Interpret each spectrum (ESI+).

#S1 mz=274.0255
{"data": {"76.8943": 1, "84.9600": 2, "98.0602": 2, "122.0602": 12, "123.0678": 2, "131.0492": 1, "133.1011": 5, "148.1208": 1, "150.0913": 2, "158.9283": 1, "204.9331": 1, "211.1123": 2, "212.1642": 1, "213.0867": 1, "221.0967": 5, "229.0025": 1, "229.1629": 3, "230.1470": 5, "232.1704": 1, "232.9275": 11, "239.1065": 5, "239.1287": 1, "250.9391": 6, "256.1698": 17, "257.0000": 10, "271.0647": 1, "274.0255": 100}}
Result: Mass differences fit NH3 to 257.0000. Retention 2.9 min.

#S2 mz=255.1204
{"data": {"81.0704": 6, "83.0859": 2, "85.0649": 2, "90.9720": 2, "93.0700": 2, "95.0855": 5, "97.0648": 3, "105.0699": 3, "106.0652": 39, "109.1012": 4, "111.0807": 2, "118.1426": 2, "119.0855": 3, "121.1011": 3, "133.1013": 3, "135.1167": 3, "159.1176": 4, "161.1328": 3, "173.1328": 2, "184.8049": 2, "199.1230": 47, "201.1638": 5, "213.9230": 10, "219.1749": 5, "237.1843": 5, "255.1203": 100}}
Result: The ion is C11H20NaO5+. Another ion of the same compound would help confirm this. Retention 2.9 min.

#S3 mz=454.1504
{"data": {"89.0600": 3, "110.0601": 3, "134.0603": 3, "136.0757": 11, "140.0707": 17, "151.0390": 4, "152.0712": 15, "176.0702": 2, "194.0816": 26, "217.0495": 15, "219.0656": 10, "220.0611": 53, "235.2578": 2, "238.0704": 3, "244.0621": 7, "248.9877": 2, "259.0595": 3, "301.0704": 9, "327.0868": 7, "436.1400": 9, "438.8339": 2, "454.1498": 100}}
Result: Mass differences fit H2O to 436.1400. Tentative formulas, best first: C24H24NO8+ 0.84. If C24H24NO8+: fragment formulas: 436.1400 C24H22NO7+, 327.0868 C18H15O6+, 301.0704 C16H13O6+, 259.0595 C14H11O5+, 238.0704 C11H12NO5+, 220.0611 C11H10NO4+, 219.0656 C12H11O4+, 217.0495 C12H9O4+, 194.0816 C10H12NO3+, 152.0712 C8H10NO2+, 151.0390 C8H7O3+, 140.0707 C7H10NO2+, 136.0757 C8H10NO+, 134.0603 C8H8NO+, 110.0601 C6H8NO+, 89.0600 C4H9O2+. Retention 2.9 min.

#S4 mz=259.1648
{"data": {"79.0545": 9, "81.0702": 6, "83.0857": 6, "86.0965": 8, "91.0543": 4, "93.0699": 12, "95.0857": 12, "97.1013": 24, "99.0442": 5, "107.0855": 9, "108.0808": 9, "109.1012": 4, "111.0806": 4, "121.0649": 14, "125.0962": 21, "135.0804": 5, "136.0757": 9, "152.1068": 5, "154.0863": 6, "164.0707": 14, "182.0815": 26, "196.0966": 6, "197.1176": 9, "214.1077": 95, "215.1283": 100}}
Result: Best ion formula, uncertain: C12H23N2O4+. Confidence 0.65. Retention 2.9 min.
Annotated peaks: 215.1283: C11H19O4+ loss of CH4N2 | 214.1077: C10H16NO4+ loss of C2H7N | 197.1176: C11H17O3+ loss of CH6N2O | 196.0966: C10H14NO3+ loss of C2H9NO | 182.0815: C9H12NO3+ loss of C3H11NO | 164.0707: C9H10NO2+ loss of C3H13NO2 | 154.0863: C8H12NO2+ | 152.1068: C9H14NO+ | 136.0757: C8H10NO+ | 135.0804: C9H11O+ | 125.0962: C8H13O+ | 121.0649: C8H9O+ | 108.0808: C7H10N+ | 107.0855: C8H11+ | 99.0442: C5H7O2+ | 97.1013: C7H13+ | 95.0857: C7H11+ | 93.0699: C7H9+ | 86.0965: C5H12N+ | 83.0857: C6H11+ | 81.0702: C6H9+ | 79.0545: C6H7+

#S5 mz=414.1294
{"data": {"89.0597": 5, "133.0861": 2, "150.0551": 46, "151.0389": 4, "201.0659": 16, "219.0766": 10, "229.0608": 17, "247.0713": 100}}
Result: Best ion formula, uncertain: C20H20N3O7+. Confidence 0.62. Retention 2.9 min.
Ranked candidates for C20H19N3O7 [M+H]+: COc1ccc(C(=NO)C(=O)NC2CN(C(C(=O)O)c3ccc(O)cc3)C2=O)cc1 (in silico), p=12% | not listed, p=88%
Annotated peaks: 247.0713: C12H11N2O4+ | 229.0608: C12H9N2O3+ | 219.0766: C11H11N2O3+ | 201.0659: C11H9N2O2+ | 151.0389: C8H7O3+ | 150.0551: C8H8NO2+ | 89.0597: C4H9O2+

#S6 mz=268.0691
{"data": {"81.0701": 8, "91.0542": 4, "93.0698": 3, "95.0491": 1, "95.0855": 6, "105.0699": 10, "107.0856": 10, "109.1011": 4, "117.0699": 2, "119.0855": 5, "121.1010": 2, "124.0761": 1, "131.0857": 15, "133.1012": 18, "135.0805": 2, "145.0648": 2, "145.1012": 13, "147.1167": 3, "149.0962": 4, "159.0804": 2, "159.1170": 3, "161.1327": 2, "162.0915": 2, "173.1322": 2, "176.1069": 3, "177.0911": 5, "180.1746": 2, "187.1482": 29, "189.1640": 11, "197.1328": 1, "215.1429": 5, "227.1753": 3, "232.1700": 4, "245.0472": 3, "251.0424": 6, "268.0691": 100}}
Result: The ion is C12H11N3NaO3+. Another ion of the same compound would help confirm this. Retention 3.0 min.

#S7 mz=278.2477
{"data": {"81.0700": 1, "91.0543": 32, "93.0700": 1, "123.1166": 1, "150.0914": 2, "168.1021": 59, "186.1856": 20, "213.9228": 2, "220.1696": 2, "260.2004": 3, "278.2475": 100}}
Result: Best ion formula, uncertain: C18H32NO+. Retention 3.0 min.

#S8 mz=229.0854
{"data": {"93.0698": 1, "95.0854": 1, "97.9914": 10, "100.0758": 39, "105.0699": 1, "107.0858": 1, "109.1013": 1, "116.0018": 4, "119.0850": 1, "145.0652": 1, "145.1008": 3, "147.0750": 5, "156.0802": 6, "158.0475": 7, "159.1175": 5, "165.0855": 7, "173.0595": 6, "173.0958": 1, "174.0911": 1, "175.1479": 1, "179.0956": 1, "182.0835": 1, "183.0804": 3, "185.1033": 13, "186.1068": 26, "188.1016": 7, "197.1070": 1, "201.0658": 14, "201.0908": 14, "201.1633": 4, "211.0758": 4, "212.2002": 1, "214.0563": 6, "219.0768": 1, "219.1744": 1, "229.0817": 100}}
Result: Mass differences fit H2O to 211.0758, CO to 201.0908. Low-mass fragments fit 156.0802 C11H10N+. Retention 3.0 min.

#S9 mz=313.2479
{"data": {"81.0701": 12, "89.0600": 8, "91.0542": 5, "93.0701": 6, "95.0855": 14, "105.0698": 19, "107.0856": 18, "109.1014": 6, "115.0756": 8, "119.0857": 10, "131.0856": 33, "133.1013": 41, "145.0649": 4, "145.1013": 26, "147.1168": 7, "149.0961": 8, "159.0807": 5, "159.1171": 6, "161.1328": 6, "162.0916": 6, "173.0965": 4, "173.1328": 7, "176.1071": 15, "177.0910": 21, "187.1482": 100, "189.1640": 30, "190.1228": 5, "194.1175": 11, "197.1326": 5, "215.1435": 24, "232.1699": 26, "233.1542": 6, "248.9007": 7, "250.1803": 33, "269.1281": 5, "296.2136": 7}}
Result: Low-mass fragments fit 115.0756 C6H11O2+, 109.1014 C8H13+, 107.0856 C8H11+, 105.0698 C8H9+, 95.0855 C7H11+, 93.0701 C7H9+, 91.0542 C7H7+, 89.0600 C4H9O2+, 81.0701 C6H9+. Tentative formulas, best first: C17H33N2O3+ 0.19. Retention 3.0 min.

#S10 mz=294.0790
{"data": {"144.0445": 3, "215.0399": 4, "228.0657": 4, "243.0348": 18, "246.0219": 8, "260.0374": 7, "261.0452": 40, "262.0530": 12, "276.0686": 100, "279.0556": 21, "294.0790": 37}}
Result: Ion C14H16NO4S+, likely [M+H]+ of C14H15NO4S; structure open. Confidence 0.83. Retention 3.0 min.
Annotated peaks: 294.0790: C14H16NO4S+ precursor | 279.0556: C13H13NO4S+• | 276.0686: C14H14NO3S+ loss of H2O | 262.0530: C13H12NO3S+ loss of CH4O | 261.0452: C13H11NO3S+• | 260.0374: C13H10NO3S+ loss of CH6O | 246.0219: C12H8NO3S+ loss of C2H8O | 243.0348: C13H9NO2S+• | 228.0657: C13H10NO3+ loss of CH6OS

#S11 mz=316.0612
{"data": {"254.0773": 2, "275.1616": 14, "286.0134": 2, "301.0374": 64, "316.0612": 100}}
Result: Ion C14H15NNaO4S+, likely [M+Na]+ of C14H15NO4S; structure open. Another ion of the same compound would help confirm this. Confidence 0.77. Retention 3.0 min.
Annotated peaks: 316.0612: C14H15NNaO4S+ precursor | 301.0374: C13H12NNaO4S+•

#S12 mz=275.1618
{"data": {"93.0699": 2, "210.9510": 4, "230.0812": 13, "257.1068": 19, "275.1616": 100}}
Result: Best ion formula, uncertain: C15H24NaO3+. Another ion of the same compound would help confirm this. Retention 3.0 min.

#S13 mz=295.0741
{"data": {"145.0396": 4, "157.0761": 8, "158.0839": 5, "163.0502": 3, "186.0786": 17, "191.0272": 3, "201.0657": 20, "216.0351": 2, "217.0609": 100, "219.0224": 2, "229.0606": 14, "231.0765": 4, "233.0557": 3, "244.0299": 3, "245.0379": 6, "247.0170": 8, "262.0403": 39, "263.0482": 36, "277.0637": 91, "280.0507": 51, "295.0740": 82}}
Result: Mass differences fit H2O to 277.0637, CH4O to 263.0482. Tentative formulas, best first: C13H15N2O4S+ 0.54. Top candidate: [M+H]+ of C13H14N2O4S. If C13H15N2O4S+: fragments: 277.0637 C13H13N2O3S+, 263.0482 C12H11N2O3S+, 247.0170 C11H7N2O3S+, 245.0379 C12H9N2O2S+, 231.0765 C12H11N2O3+, 229.0606 C12H9N2O3+, 217.0609 C11H9N2O3+, 201.0657 C11H9N2O2+, 157.0761 C10H9N2+. Retention 3.1 min.

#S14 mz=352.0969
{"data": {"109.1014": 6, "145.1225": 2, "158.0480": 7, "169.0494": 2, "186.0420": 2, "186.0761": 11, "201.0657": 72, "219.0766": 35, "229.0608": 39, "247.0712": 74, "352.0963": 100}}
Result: Tentative formulas, best first: C15H18N3O5S+ 0.86. Top candidate: [M+H]+ of C15H17N3O5S. If C15H18N3O5S+: fragment formulas: 247.0712 C12H11N2O4+, 229.0608 C12H9N2O3+, 219.0766 C11H11N2O3+, 201.0657 C11H9N2O2+, 186.0761 C8H12NO4+, 109.1014 C8H13+. Retention 3.1 min.

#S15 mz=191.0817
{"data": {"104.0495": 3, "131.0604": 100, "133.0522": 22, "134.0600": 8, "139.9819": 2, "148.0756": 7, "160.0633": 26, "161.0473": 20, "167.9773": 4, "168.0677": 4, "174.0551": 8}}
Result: Likely 1-methoxyindole-3-carboxamide, COn1cc(C(N)=O)c2ccccc21 (C10H10N2O2, [M+H]+). Confidence 0.72. Retention 3.1 min.
Ranked candidates for C10H10N2O2 [M+H]+: 1-methoxyindole-3-carboxamide, COn1cc(C(N)=O)c2ccccc21, p=72% | (NE)-N-[(2-methoxy-1H-indol-3-yl)methylidene]hydroxylamine, COc1[nH]c2ccccc2c1C=NO, p=4% | not listed, p=24%
Annotated peaks: 174.0551: C10H8NO2+ loss of NH3 | 161.0473: C9H7NO2+• | 160.0633: C9H8N2O+• | 148.0756: C9H10NO+ loss of HNCO | 134.0600: C8H8NO+ loss of C2H3NO | 133.0522: C8H7NO+• | 131.0604: C8H7N2+ loss of C2H4O2

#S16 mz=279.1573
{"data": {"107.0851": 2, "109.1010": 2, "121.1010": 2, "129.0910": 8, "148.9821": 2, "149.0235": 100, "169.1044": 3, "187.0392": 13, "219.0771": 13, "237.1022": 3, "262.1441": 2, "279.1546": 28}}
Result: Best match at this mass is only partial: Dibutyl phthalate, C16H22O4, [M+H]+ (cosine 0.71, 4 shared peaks). Retention 3.1 min.

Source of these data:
Source: Amycolatopsis
MS platform: Q-Exactive
Study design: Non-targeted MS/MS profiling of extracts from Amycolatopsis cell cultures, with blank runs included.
Preparation in this study: Cell culture extracts analysed by LC-MS/MS on a Q-Exactive instrument.
Sample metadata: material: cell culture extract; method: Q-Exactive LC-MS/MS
Title: Amycolatopsis Extracts
